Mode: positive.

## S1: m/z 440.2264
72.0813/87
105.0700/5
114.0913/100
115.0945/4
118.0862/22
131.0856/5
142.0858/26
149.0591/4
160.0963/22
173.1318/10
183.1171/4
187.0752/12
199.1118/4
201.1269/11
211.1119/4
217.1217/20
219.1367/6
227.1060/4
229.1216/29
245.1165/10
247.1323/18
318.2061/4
Ion formula probably C22H34NO8+. Confidence 0.51. It comes off at 8.3 min.
Peak formulas, by exact mass: 72.0813 C4H10N+; 105.0700 C8H9+; 114.0913 C6H12NO+; 118.0862 C5H12NO2+; 131.0856 C10H11+; 142.0858 C7H12NO2+; 160.0963 C7H14NO3+; 173.1318 C13H17+; 183.1171 C14H15+; 187.0752 C12H11O2+; 201.1269 C14H17O+; 217.1217 C14H17O2+; 227.1060 C15H15O2+; 229.1216 C15H17O2+; 245.1165 C15H17O3+ (C7H17NO5 lost); 247.1323 C15H19O3+ (C7H15NO5 lost)

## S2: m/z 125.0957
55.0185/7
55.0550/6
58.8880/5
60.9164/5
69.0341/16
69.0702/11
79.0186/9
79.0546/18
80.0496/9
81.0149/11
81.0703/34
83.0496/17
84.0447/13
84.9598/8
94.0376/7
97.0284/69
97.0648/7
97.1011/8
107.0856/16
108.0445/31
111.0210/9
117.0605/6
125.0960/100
Ion formula C8H13O+; adduct and structure open. This scan alone may not settle the call. It comes off at 8.3 min.

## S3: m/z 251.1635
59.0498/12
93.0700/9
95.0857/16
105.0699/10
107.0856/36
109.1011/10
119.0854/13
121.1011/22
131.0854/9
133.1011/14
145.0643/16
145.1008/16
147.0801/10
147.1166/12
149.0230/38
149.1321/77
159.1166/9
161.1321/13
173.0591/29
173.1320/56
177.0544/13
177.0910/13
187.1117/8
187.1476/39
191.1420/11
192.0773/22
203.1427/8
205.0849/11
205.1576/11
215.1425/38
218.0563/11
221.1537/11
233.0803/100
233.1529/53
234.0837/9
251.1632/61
Ion C15H23O3+, likely [M+H]+ of C15H22O3; structure open. Confidence 0.94. It comes off at 8.3 min.
Peak formulas, by exact mass: 59.0498 C3H7O+ (C12H16O2 lost); 93.0700 C7H9+ (C8H14O3 lost); 95.0857 C7H11+ (C8H12O3 lost); 105.0699 C8H9+ (C7H14O3 lost); 107.0856 C8H11+ (C7H12O3 lost); 109.1011 C8H13+ (C7H10O3 lost); 119.0854 C9H11+ (C6H12O3 lost); 121.1011 C9H13+ (C6H10O3 lost); 131.0854 C10H11+ (C5H12O3 lost); 133.1011 C10H13+ (C5H10O3 lost); 145.1008 C11H13+ (C4H10O3 lost); 147.0801 C10H11O+ (C5H12O2 lost); 147.1166 C11H15+ (C4H8O3 lost); 149.1321 C11H17+ (C4H6O3 lost); 159.1166 C12H15+ (C3H8O3 lost); 161.1321 C12H17+ (C3H6O3 lost); 173.1320 C13H17+ (C2H6O3 lost); 177.0910 C11H13O2+ (C4H10O lost); 187.1117 C13H15O+ (C2H8O2 lost); 187.1476 C14H19+ (CH2O2 + H2O lost); 191.1420 C13H19O+ (C2H4O2 lost); 203.1427 C14H19O+ (CH4O2 lost); 205.1576 C14H21O+ (CH2O2 lost); 215.1425 C15H19O+ (2 H2O lost); 221.1537 C14H21O2+ (CH2O lost); 233.1529 C15H21O2+ (H2O lost); 251.1632 precursor

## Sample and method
Listed for the study as a whole: Bacteria, Fungi
MS platform: Q Exactive Plus
Preparation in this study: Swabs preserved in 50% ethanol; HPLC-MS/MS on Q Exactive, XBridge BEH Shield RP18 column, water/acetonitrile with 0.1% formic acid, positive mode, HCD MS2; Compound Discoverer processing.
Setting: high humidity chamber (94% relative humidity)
Material: building material coupon swab
Project: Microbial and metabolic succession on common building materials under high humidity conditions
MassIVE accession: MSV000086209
